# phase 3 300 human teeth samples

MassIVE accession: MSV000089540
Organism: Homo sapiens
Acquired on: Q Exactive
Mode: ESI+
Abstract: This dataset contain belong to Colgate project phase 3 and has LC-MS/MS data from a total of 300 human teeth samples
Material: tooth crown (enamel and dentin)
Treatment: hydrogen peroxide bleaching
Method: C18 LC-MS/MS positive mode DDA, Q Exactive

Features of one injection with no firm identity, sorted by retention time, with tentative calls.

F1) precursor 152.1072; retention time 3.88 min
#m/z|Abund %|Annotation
57.0342|2|C3H5O+
58.0657|4|C3H8N+
59.0734|4|
64.0046|1|
68.9823|1|
82.0141|2|
96.0810|11|C6H10N+
100.0245|3|
107.0857|1|C8H11+
110.0090|3|
111.0808|2|C7H11O+
124.0762|3|C7H10NO+
124.1123|5|C8H14N+
128.0197|4|
129.0211|3|
130.0169|2|
152.1074|100|C9H14NO+ precursor
-> Ion formula probably C9H14NO+. Confidence 0.88.

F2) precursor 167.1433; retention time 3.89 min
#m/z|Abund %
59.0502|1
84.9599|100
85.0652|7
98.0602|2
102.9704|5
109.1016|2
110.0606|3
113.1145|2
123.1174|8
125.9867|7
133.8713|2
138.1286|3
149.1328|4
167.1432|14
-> Composition C11H19O+; not identified further. Some main peaks are unassigned, so the spectrum may be mixed.

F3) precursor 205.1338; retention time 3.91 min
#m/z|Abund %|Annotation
71.9423|2|
72.0813|12|C4H10N+
80.0497|2|C5H6N+
84.0103|2|
87.0443|20|
91.0542|5|C7H7+
94.0284|3|C5H4NO+
98.0601|3|C5H8NO+
105.0695|7|C8H9+
109.0645|7|C7H9O+
145.1010|6|C11H13+
160.1118|4|C11H14N+
162.0907|3|
162.1272|8|C11H16N+
169.0855|8|
169.0994|2|
173.9705|2|
174.0910|3|C11H12NO+
188.1064|9|
200.2445|2|
205.1334|100|C12H17N2O+ precursor
-> C12H17N2O+; most likely C12H16N2O as [M+H]+. No structure assigned. Confidence 0.72.

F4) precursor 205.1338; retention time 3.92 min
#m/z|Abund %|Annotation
70.0656|19|C4H8N+
73.0289|16|
84.9599|100|
88.0479|12|
91.0539|13|C7H7+
94.0654|14|C6H8N+
105.0702|20|C8H9+
107.0861|14|C8H11+
108.0811|23|C7H10N+
119.0863|25|C9H11+
123.0554|18|C6H7N2O+
125.9866|41|
137.0718|23|C7H9N2O+
143.9972|18|
147.1173|15|C11H15+
148.1126|15|C10H14N+
149.1331|58|C11H17+
150.0919|26|C9H12NO+
151.0868|19|C8H11N2O+
162.1280|33|C11H16N+
164.1442|14|
165.1027|25|C9H13N2O+
176.1077|19|C11H14NO+
179.0612|22|
179.1551|16|
182.0919|11|
189.0932|11|
190.1229|26|
-> Composition C12H17N2O+; not identified further. A better scan would help confirm this. Confidence 0.93.

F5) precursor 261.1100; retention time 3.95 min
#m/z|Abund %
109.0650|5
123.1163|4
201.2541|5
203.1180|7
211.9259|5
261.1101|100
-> Composition C13H18NaO4+; not identified further. A better scan would help confirm this.

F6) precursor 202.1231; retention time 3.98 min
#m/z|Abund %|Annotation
66.0052|1|
72.0811|3|C4H10N+
75.0318|2|
81.0335|2|C5H5O+
91.0542|4|C7H7+
98.0598|3|C5H8NO+
108.0222|2|
110.0597|2|C6H8NO+
117.0699|2|C9H9+
123.1166|4|
128.1431|1|
131.0497|22|C9H7O+
143.0856|2|C11H11+
157.1011|4|C12H13+
174.1285|2|C12H16N+
202.1228|100|C13H16NO+ precursor
-> Tentatively 1-Cinnamoylpyrrolidine, O=C(C=Cc1ccccc1)N1CCCC1 or a related isomer (C13H15NO, [M+H]+). Confidence 0.53.
Possible structures for C13H15NO [M+H]+ (probability): 1-Cinnamoylpyrrolidine, O=C(C=Cc1ccccc1)N1CCCC1 0.23; other 0.77

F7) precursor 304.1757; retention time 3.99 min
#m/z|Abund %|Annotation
55.0549|22|C4H7+
57.0340|17|C3H5O+
57.0705|19|C4H9+
69.0705|20|C5H9+
70.0654|24|C4H8N+
71.0497|18|C4H7O+
83.0856|19|C6H11+
85.0649|18|C5H9O+
97.0648|82|C6H9O+
99.0441|34|C5H7O2+
101.0598|27|C5H9O2+
107.9669|20|
109.1019|22|C8H13+
111.0807|42|C7H11O+
113.0600|100|C6H9O2+
117.0706|36|C9H9+
121.0651|27|C8H9O+
121.1012|25|C9H13+
123.0811|28|C8H11O+
125.0960|19|C8H13O+
149.9174|18|
169.0864|37|C9H13O3+
200.1228|18|
203.1180|36|
204.1020|47|C12H14NO2+
204.1198|27|
207.1013|22|C12H15O3+
221.1293|36|
-> Ion formula probably C14H26NO6+. Confidence 0.82.

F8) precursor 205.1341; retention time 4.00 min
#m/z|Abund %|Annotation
52.9095|3|
58.0656|3|C3H8N+
72.9025|2|
91.0542|6|C7H7+
96.0806|3|C6H10N+
99.9696|3|
105.0703|16|C8H9+
109.0652|14|C7H9O+
122.0964|3|C8H12N+
141.9342|3|
145.1014|7|C11H13+
162.1282|5|C11H16N+
169.0860|9|
177.1384|3|C11H17N2+
183.0445|3|
188.1069|5|C12H14NO+
205.1332|100|C12H17N2O+ precursor
-> Ion formula probably C12H17N2O+. Confidence 0.87.
Possible structures for C12H16N2O [M+H]+ (probability): 1-(2-phenylethyl)-3-prop-2-enylurea, C=CCNC(=O)NCCc1ccccc1 0.14; 1-(2-phenylethyl)-3-prop-1-en-2-ylurea, C=C(C)NC(=O)NCCc1ccccc1 0.04; other 0.82

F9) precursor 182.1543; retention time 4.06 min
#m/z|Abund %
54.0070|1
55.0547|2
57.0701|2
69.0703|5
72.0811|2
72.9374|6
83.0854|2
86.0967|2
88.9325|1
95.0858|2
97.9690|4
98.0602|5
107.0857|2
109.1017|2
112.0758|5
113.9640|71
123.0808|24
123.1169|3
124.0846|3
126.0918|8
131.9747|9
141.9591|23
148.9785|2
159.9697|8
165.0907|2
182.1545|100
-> Ion formula probably C11H20NO+.

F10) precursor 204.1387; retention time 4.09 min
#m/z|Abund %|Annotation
55.9602|3|
91.0543|9|C7H7+
105.0701|12|C8H9+
109.0649|10|C7H9O+
122.0967|7|C8H12N+
146.1053|4|
169.0849|6|
204.1386|100|C13H18NO+ precursor
-> C13H18NO+; most likely C13H17NO as [M+H]+. No structure assigned. Confidence 0.75.

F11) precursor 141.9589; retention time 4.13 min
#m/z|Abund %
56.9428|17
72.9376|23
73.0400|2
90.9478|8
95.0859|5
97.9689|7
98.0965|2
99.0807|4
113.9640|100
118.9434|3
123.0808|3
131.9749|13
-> Reads as iron adduct ion (FeC3H4NO2+). Confidence 0.97.

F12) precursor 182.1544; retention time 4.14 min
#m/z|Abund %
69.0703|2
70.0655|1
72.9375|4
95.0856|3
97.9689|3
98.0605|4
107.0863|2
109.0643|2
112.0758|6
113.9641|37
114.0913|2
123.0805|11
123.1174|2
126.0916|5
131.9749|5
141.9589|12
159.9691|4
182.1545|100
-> Ion formula probably C11H20NO+.

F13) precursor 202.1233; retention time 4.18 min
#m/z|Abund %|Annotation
62.9622|4|
67.0847|4|
81.0702|4|C6H9+
91.0538|4|C7H7+
108.1032|4|
109.0646|12|C7H9O+
110.0598|5|C6H8NO+
117.0699|5|C9H9+
124.0757|7|C7H10NO+
131.0493|7|C9H7O+
136.0755|5|C8H10NO+
146.0598|9|C9H8NO+
147.0555|8|
160.0749|7|
161.0703|6|
162.0912|5|C10H12NO+
169.0861|7|
202.1228|100|C13H16NO+ precursor
-> Ion formula probably C13H16NO+. Confidence 0.54.

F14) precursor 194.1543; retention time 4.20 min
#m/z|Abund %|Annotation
58.0656|2|C3H8N+
69.0703|1|C5H9+
81.0702|3|C6H9+
89.0599|2|
93.0701|1|C7H9+
95.0856|4|C7H11+
98.0602|4|C5H8NO+
109.1015|1|C8H13+
110.0600|3|C6H8NO+
110.0965|2|C7H12N+
112.0759|2|C6H10NO+
119.0858|2|C9H11+
121.1014|4|C9H13+
124.0761|7|C7H10NO+
126.0916|2|C7H12NO+
135.0443|7|
135.1172|5|C10H15+
137.0965|4|C9H13O+
138.0920|11|C8H12NO+
138.1280|1|C9H16N+
142.9453|1|
152.1071|5|C9H14NO+
152.1433|2|C10H18N+
159.1173|1|C12H15+
164.1075|1|C10H14NO+
166.1233|2|C10H16NO+
177.1285|2|C12H17O+
194.1544|100|C12H20NO+ precursor
-> C12H20NO+; most likely C12H19NO as [M+H]+. No structure assigned. Confidence 0.84.
Possible structures for C12H19NO [M+H]+ (probability): 1,10,10-trimethyl-3-azatricyclo[5.2.1.02,6]decan-4-one, CC1(C)C2CCC1(C)C1NC(=O)CC21 0.14; other 0.86

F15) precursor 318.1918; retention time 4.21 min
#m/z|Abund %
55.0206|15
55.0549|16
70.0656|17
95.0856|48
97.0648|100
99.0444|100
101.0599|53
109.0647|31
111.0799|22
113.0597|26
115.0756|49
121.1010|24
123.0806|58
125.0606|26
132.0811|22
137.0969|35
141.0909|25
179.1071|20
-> Tentative formulas, best first: C15H28NO6+ (88% of fragment height). If right, neutral C15H27NO6, [M+H]+. If C15H28NO6+: assigned ions: 141.0909 C8H13O2+, 137.0969 C9H13O+, 132.0811 C9H10N+, 125.0606 C7H9O2+, 123.0806 C8H11O+, 121.1010 C9H13+, 115.0756 C6H11O2+, 113.0597 C6H9O2+, 111.0799 C7H11O+, 109.0647 C7H9O+, 101.0599 C5H9O2+, 99.0444 C5H7O2+, 97.0648 C6H9O+, 95.0856 C7H11+, 70.0656 C4H8N+, 55.0549 C4H7+.

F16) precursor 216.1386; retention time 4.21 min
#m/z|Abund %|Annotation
91.0542|6|C7H7+
95.0492|2|C6H7O+
97.0645|3|C6H9O+
105.0699|7|C8H9+
119.0861|2|C9H11+
121.1010|3|C9H13+
123.0802|3|C8H11O+
125.0834|2|
138.0914|3|C8H12NO+
157.1010|4|C12H13+
174.0910|4|C11H12NO+
188.1436|3|C13H18N+
190.0390|2|
195.0277|2|
216.1381|100|C14H18NO+ precursor
-> C14H18NO+; most likely C14H17NO as [M+H]+. No structure assigned. Confidence 0.76.

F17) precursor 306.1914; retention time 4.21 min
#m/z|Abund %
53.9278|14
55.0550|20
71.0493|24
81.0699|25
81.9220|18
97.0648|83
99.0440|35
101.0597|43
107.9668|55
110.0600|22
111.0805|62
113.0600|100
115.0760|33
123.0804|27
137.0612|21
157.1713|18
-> Tentative formulas, best first: C14H28NO6+ (74% of fragment height). If C14H28NO6+: fragments: 123.0804 C8H11O+, 115.0760 C6H11O2+, 113.0600 C6H9O2+, 111.0805 C7H11O+, 101.0597 C5H9O2+, 99.0440 C5H7O2+, 97.0648 C6H9O+, 81.0699 C6H9+, 71.0493 C4H7O+, 55.0550 C4H7+.

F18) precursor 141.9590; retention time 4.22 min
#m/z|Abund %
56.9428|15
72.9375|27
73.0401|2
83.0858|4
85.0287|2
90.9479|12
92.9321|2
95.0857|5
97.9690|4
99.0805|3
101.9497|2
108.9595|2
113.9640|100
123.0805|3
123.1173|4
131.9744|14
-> Reads as iron adduct ion (FeC3H4NO2+). Confidence 0.97.

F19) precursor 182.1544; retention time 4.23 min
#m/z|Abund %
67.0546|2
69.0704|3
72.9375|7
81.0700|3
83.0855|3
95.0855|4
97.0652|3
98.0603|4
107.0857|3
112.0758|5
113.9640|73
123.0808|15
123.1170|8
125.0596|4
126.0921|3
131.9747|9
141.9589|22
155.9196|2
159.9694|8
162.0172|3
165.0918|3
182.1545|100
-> Ion formula probably C11H20NO+.
